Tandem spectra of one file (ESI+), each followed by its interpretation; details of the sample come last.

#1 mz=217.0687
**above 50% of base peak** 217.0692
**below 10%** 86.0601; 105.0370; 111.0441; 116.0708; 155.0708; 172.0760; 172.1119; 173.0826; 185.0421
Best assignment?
Tentative composition C7H14NaO6+. A better scan would help confirm this. Elutes at 47 s.

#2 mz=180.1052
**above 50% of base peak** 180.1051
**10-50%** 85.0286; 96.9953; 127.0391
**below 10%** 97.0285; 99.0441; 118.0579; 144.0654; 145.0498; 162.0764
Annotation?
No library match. No formula scored well. Elutes at 38 s.

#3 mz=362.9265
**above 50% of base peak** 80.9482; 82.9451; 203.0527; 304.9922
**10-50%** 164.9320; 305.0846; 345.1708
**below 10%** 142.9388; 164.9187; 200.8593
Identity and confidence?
Reads as inorganic or metal-containing ion. Elutes at 38 s.

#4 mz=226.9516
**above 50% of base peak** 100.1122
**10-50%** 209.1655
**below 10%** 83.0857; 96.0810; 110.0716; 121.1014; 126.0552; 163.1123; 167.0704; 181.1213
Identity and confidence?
Probably not a sample metabolite as such: salt cluster ion, C3H3O6Na4+. A better scan would help confirm this. Elutes at 37 s.

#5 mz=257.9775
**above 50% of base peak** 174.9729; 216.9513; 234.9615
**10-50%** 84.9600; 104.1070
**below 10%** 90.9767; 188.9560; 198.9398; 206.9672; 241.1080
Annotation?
Reads as inorganic or metal-containing ion. A better scan would help confirm this. Elutes at 36 s.

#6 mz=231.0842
**above 50% of base peak** 231.0843 [C8H16NaO6+ (precursor)]
**below 10%** 95.0494 [C6H7O+]; 97.0285 [C5H5O2+]; 111.0443 [C6H7O2+]; 114.0914; 139.0394 [C7H7O3+ (CH9NaO3 lost)]; 185.1334; 199.0576 [C7H12NaO5+ (CH4O lost)]; 202.1229; 213.1246
What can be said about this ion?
Tentative composition C8H16NaO6+. A better scan would help confirm this. Elutes at 52 s.

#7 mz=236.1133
**above 50% of base peak** 126.0552 [C6H8NO2+]; 138.0552 [C7H8NO2+ (C2H10O4 lost)]
**10-50%** 84.0446 [C4H6NO+]; 97.0286 [C5H5O2+]; 98.0602 [C5H8NO+]; 144.0658 [C6H10NO3+ (C3H8O3 lost)]; 168.0659 [C8H10NO3+ (CH8O3 lost)]; 186.0765 [C8H12NO4+ (CH6O2 lost)]; 204.0870 [C8H14NO5+ (CH4O lost)]; 218.1008
Annotation?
[M+H]+ of C9H17NO6; probably Methyl 2-acetamido-2-deoxy-glucopyranoside, COC1OC(CO)C(O)C(O)C1NC(C)=O or a near isomer. Likely class: Organooxygen compounds. Elutes at 52 s.

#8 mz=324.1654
**above 50% of base peak** 130.0865 [C6H12NO2+]; 138.1279 [C9H16N+]; 292.1396 [C12H22NO7+ (CH4O lost)]
**10-50%** 87.0443 [C4H7O2+]; 98.0602 [C5H8NO+]; 121.0285 [C7H5O2+]; 146.0815 [C6H12NO3+]; 181.0497; 274.1296 [C12H20NO6+ (CH6O2 lost)]; 306.1552 [C13H24NO7+ (H2O lost)]
Best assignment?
Ion formula C13H26NO8+; adduct and structure open. A better scan would help confirm this. Elutes at 49 s.

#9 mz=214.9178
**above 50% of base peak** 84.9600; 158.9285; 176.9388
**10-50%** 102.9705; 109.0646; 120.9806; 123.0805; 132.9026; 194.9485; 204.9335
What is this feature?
Reads as inorganic or metal-containing ion. A better scan would help confirm this. Elutes at 35 s.

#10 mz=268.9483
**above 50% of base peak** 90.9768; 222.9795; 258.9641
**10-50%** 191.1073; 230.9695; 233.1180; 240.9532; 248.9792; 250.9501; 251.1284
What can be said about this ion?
Reads as inorganic or metal-containing ion. A better scan would help confirm this. Elutes at 35 s.

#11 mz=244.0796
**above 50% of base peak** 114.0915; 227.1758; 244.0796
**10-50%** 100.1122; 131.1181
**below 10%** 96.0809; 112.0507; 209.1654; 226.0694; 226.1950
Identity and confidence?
Ion formula C8H15NNaO6+; adduct and structure open. Another ion of the same compound would help confirm this. Elutes at 39 s.

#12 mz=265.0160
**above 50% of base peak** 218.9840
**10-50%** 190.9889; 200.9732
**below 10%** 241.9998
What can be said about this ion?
Reads as metal adduct ion. Elutes at 34 s.

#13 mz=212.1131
**above 50% of base peak** 85.0286 [C4H5O2+]; 127.0392 [C6H7O3+ (CH11NO3 lost)]; 145.0498 [C6H9O4+ (CH9NO2 lost)]
**10-50%** 97.0286 [C5H5O2+]; 99.0442 [C5H7O2+]
**below 10%** 89.0599 [C4H9O2+]; 91.0391 [C3H7O3+]; 159.0655 [C7H11O4+ (2 H2O + NH3 lost)]; 163.0603 [C6H11O5+ (CH7NO lost)]; 180.0871 [C6H14NO5+ (CH4O lost)]
Which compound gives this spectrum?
[M+NH4]+ of C7H14O6; a weak lead is Methyl beta-galactoside, COC1OC(CO)C(O)C(O)C1O or something close to it. Likely class: Organooxygen compounds. Elutes at 51 s.
Chance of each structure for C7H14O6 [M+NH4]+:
  Methyl beta-galactoside, COC1OC(CO)C(O)C(O)C1O 0.50
  1-(5-hydroxy-4-methoxy-1,3-dioxan-2-yl)ethane-1,2-diol, COC1OC(C(O)CO)OCC1O 0.11
  something else 0.39

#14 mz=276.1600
**above 50% of base peak** 276.1604 [C16H22NO3+ (precursor)]
**below 10%** 202.1231 [C13H16NO+ (C3H6O2 lost)]; 214.1594 [C15H20N+ (CH2O3 lost)]; 216.1028 [C13H14NO2+ (C3H8O lost)]; 216.1385 [C14H18NO+ (C2H4O2 lost)]; 230.1174 [C14H16NO2+ (C2H6O lost)]; 230.1541 [C15H20NO+ (CH2O2 lost)]; 232.1325; 258.1139; 258.1505
Which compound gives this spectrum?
Ion formula C16H22NO3+; adduct and structure open. Elutes at 44 s.
Chance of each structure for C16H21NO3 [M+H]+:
  Annotine, CC12CC34C5CCCN3CC=CC4(O)C1CC5OC2=O 0.12
  O=C1CC2=C(CCCN3CCC4=CCC(O)CC423)CO1 0.04
  Annotinine, CC1CC23C4CCCN2CC2OC2C13C1CC4OC1=O 0.03
  something else 0.81

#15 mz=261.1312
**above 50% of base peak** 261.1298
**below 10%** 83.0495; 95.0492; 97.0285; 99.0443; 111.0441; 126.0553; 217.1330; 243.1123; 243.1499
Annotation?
Ion formula C10H22NaO6+; adduct and structure open. Another ion of the same compound would help confirm this. Elutes at 48 s.

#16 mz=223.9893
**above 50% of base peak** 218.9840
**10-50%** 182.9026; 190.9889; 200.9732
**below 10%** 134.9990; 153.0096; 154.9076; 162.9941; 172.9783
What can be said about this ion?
Reads as metal adduct ion. Elutes at 34 s.

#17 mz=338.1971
**above 50% of base peak** 338.1958 [C18H28NO5+ (precursor)]
**10-50%** 306.1555
**below 10%** 85.0287 [C4H5O2+]; 87.0443 [C4H7O2+]; 88.0759 [C4H10NO+]; 121.0286 [C7H5O2+]; 130.0863 [C6H12NO2+]; 144.1021 [C7H14NO2+]; 160.0971 [C7H14NO3+]; 262.1662 [C12H24NO5+ (C6H4 lost)]
What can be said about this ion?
Tentative composition C18H28NO5+. A better scan would help confirm this. Elutes at 47 s.
Chance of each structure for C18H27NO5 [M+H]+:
  Propanidid, CCCOC(=O)Cc1ccc(OCC(=O)N(CC)CC)c(OC)c1 0.17
  something else 0.83

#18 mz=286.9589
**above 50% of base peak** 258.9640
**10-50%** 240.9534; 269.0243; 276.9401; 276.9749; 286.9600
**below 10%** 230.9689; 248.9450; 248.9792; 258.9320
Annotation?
Reads as inorganic or metal-containing ion. Elutes at 34 s.

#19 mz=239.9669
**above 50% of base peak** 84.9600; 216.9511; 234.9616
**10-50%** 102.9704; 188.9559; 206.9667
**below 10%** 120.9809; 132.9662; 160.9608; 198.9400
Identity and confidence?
Reads as inorganic or metal-containing ion. Elutes at 35 s.

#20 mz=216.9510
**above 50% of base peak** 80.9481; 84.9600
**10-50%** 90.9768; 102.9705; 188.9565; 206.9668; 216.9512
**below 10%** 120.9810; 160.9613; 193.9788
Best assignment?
Reads as inorganic or metal-containing ion. Elutes at 35 s.

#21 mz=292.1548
**above 50% of base peak** 292.1557 [C16H22NO4+ (precursor)]
**below 10%** 96.0810 [C6H10N+]; 114.0916 [C6H12NO+]; 232.1334 [C14H18NO2+ (C2H4O2 lost)]; 246.1115; 246.1493 [C15H20NO2+ (CH2O2 lost)]; 248.1636; 274.1086; 274.1453; 274.1811
Annotation?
Ion formula C16H22NO4+; adduct and structure open. Elutes at 45 s.

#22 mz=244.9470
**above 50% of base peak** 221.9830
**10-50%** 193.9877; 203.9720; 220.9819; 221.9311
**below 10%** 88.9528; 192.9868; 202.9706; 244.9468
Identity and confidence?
Reads as inorganic or metal-containing ion. Elutes at 33 s.

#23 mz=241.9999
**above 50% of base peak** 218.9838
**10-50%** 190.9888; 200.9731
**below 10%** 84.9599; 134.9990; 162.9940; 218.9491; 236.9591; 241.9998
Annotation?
Reads as inorganic or metal-containing ion. Elutes at 34 s.

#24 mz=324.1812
**above 50% of base peak** 324.1816 [C17H26NO5+ (precursor)]
**10-50%** 138.1280; 292.1396
**below 10%** 87.0442 [C4H7O2+]; 98.0602; 116.0708; 121.0286 [C7H5O2+]; 130.0865; 274.1287; 306.1567
Which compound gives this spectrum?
Tentative composition C17H26NO5+. A better scan would help confirm this. Elutes at 46 s.

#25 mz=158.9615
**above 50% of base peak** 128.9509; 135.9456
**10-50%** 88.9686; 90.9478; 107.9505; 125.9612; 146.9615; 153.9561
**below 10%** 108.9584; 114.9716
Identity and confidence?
Reads as inorganic or metal-containing ion. Elutes at 31 s.

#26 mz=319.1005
**above 50% of base peak** 319.1003 [C11H20NaO9+ (precursor)]
**below 10%** 83.0495 [C5H7O+]; 95.0493 [C6H7O+]; 99.0443 [C5H7O2+]; 121.0288 [C7H5O2+]; 180.1017; 187.0581 [C6H12NaO5+]; 287.0745 [C10H16NaO8+ (CH4O lost)]; 301.1147; 301.1526
Best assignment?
Tentative composition C11H20NaO9+. A better scan would help confirm this. Elutes at 50 s.

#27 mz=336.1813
**above 50% of base peak** 336.1815 [C18H26NO5+ (precursor)]
**below 10%** 101.0598 [C5H9O2+]; 126.0551 [C6H8NO2+]; 138.0552 [C7H8NO2+]; 176.0923 [C7H14NO4+]; 190.1080 [C8H16NO4+]; 239.1495; 318.1404; 318.1721; 319.1298
What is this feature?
C18H26NO5+; most likely C18H25NO5 as [M+H]+. No structure assigned. A better scan would help confirm this. Elutes at 47 s.

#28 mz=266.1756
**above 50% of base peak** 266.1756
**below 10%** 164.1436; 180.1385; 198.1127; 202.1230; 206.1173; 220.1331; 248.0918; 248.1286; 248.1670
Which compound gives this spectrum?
Tentative composition C15H24NO3+. A better scan would help confirm this. Elutes at 45 s.

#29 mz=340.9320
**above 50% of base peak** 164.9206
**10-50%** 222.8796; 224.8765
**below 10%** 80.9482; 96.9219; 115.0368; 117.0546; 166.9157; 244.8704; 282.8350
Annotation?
Reads as inorganic or metal-containing ion. Elutes at 37 s.

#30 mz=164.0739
**above 50% of base peak** 146.0634 [C6H12NOS+ (H2O lost)]
**10-50%** 96.9954; 100.0245; 164.0724 [C6H14NO2S+ (precursor)]
**below 10%** 82.0150; 118.0352; 119.0493; 136.0758; 146.0307
What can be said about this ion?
Tentative composition C6H14NO2S+. Another ion of the same compound would help confirm this. Elutes at 33 s.

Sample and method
Source given for the study: environmental samples
MS platform: Q Exactive
Preparation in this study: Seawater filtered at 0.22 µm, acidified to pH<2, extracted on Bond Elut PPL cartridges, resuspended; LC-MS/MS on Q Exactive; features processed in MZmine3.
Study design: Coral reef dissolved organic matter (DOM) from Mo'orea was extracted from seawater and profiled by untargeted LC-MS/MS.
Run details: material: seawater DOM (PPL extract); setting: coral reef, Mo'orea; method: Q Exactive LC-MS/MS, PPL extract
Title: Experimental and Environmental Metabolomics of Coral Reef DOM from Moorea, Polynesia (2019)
